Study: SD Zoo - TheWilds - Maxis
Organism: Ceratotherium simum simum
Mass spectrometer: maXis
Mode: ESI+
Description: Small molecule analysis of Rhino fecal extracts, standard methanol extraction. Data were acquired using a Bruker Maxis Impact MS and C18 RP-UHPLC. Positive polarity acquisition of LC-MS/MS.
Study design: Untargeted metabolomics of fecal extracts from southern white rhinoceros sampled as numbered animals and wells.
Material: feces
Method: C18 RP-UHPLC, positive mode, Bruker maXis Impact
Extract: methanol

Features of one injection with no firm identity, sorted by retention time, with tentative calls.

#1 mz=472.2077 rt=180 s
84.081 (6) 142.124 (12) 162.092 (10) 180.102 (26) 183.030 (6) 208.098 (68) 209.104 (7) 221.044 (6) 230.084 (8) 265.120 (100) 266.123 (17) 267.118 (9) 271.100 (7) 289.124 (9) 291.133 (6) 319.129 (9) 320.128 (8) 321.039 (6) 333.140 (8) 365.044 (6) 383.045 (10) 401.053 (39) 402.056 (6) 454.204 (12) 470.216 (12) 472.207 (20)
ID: The ion is C24H30N3O7+.

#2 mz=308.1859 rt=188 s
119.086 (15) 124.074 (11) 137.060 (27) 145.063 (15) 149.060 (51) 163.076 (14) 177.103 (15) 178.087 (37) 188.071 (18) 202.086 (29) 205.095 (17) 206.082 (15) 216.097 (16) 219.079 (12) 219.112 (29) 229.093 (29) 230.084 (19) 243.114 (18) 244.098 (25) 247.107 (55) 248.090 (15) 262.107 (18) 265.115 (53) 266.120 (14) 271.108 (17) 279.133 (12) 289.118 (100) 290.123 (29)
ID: Tentative composition C17H26NO4+. Some main peaks are unassigned, so the spectrum may be mixed.

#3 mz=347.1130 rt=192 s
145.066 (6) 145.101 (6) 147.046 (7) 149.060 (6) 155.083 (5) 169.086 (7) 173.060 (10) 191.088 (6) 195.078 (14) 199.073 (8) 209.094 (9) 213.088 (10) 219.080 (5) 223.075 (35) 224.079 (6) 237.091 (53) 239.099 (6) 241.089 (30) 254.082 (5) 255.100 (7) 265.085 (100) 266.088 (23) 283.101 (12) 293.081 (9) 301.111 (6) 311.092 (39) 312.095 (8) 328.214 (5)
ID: Tentative composition C18H19O7+.
Assigned peaks: 311.092: C18H15O5+ (2 H2O lost); 293.081: C18H13O4+ (3 H2O lost); 265.085: C17H13O3+ (CH6O4 lost); 255.100: C16H15O3+ (C2H4O4 lost); 237.091: C16H13O2+ (C2H6O5 lost); 223.075: C15H11O2+ (C3H8O5 lost); 219.080: C16H11O+ (C2H8O6 lost); 173.060: C11H9O2+ (C7H10O5 lost); 169.086: C9H13O3+ (C9H6O4 lost); 149.060: C9H9O2+ (C9H10O5 lost); 145.101: C11H13+; 145.066: C10H9O+

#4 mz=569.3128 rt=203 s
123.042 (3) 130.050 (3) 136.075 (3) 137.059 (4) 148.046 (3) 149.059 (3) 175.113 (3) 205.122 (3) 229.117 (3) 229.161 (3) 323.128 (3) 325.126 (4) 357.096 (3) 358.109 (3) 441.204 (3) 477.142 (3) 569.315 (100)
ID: Tentative composition C24H50NaO13+. Another ion of the same compound would help confirm this.

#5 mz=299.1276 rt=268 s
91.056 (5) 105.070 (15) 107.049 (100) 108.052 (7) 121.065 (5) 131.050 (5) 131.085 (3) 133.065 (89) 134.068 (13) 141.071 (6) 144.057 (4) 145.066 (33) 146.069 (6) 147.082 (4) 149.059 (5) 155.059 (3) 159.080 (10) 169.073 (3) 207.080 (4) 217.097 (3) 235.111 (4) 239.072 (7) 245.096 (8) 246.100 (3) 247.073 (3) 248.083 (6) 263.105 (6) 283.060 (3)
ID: Likely Enterolactone, O=C1OCC(Cc2cccc(O)c2)C1Cc1cccc(O)c1 (C18H18O4, [M+H]+). Class: Furanoid lignans.
Chance of each structure for C18H18O4 [M+H]+: 0.87 Enterolactone, O=C1OCC(Cc2cccc(O)c2)C1Cc1cccc(O)c1; 0.13 none of these
Assigned peaks: 263.105: C18H15O2+ (2 H2O lost); 245.096: C18H13O+ (3 H2O lost); 207.080: C15H11O+ (C3H8O3 lost); 159.080: C11H11O+ (C7H8O3 lost); 149.059: C9H9O2+ (C9H10O2 lost); 145.066: C10H9O+ (C8H10O3 lost); 141.071: C11H9+ (C7H10O4 lost); 133.065: C9H9O+ (C9H10O3 lost); 131.050: C9H7O+ (C9H12O3 lost); 121.065: C8H9O+ (C10H10O3 lost); 107.049: C7H7O+ from *Cc1cccc(O)c1; 105.070: C8H9+ (C10H10O4 lost)

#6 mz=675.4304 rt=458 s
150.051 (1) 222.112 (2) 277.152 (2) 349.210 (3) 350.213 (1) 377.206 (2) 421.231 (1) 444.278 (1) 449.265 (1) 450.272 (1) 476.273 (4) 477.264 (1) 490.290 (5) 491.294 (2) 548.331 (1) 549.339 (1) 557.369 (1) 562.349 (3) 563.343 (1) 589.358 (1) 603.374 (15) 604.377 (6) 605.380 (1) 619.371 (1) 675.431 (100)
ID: Ion C34H60N4NaO8+, likely [M+Na]+ of C34H60N4O8; structure open. Class: Peptidomimetics.
Chance of each structure for C34H60N4O8 [M+Na]+: 0.06 CC(C)CC1NC(=O)C(C(C)C)NC(=O)C(C(C)C)OC(=O)C(CC(C)C)N(C)C(=O)C(C(C)C)NC(=O)C(CC(C)C)OC1=O; 0.05 Sporidesmolide II, CCC(C)C1N=C(O)C(C(C)C)OC(=O)C(CC(C)C)N(C)C(=O)C(C(C)C)N=C(O)C(C(C)C)OC(=O)C(CC(C)C)N=C1O; 0.04 CC(C)CC1C(=O)OC(C(C)C)C(=O)NC(C(C)C)C(=O)N(C)C(CC(C)C)C(=O)OC(C(C)C)C(=O)NC(C(C)C)C(=O)N1C (in silico); 0.03 CCC(C)C1C(=O)OC(C(C)C)C(=O)NC(C(C)C)C(=O)N(C)C(CC(C)C)C(=O)OC(C(C)C)C(=O)NC(C(C)C)C(=O)N1C (in silico); 0.82 none of these
Assigned peaks: 675.431: C34H60N4NaO8+ precursor; 449.265: C24H37N2O6+; 277.152: C13H22N2NaO3+; 222.112: C12H16NO3+; 150.051: C3H8N3O4+
